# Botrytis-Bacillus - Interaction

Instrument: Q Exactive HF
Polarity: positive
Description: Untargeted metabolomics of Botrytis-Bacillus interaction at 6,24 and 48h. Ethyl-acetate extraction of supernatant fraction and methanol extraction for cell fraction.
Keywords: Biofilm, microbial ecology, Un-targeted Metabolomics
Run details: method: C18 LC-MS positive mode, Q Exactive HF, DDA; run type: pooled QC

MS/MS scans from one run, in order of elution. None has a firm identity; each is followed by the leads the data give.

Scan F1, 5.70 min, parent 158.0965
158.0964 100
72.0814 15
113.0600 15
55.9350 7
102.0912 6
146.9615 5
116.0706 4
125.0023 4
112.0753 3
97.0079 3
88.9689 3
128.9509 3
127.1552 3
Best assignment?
No formula scored well. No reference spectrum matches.

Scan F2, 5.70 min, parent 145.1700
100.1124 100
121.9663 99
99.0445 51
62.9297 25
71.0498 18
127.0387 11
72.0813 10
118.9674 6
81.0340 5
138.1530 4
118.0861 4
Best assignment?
Ion C8H21N2+, likely [M+H]+ of C8H20N2; structure open. Much of the strong signal is not assigned to this ion.

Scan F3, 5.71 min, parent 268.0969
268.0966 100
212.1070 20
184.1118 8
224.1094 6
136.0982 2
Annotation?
Composition C16H14NO3+; not identified further.
Peak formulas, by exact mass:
- 184.1118 = C13H14N+
- 212.1070 = C14H14NO+
- 268.0966 = C16H14NO3+ (precursor)
Structure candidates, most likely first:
- Coumarin 343, O=C(O)c1cc2cc3c4c(c2oc1=O)CCCN4CCC3 as [M+H-H2O]+ (0.30)
- 4-(4-aminophenyl)-7-hydroxy-8-methylchromen-2-one, Cc1c(O)ccc2c(-c3ccc(N)cc3)cc(=O)oc12 as [M+H]+ (0.07)
- 7-methoxy-4-methyl-3-pyridin-3-ylchromen-2-one, COc1ccc2c(C)c(-c3cccnc3)c(=O)oc2c1 as [M+H]+ (0.04)
- not listed (0.59)
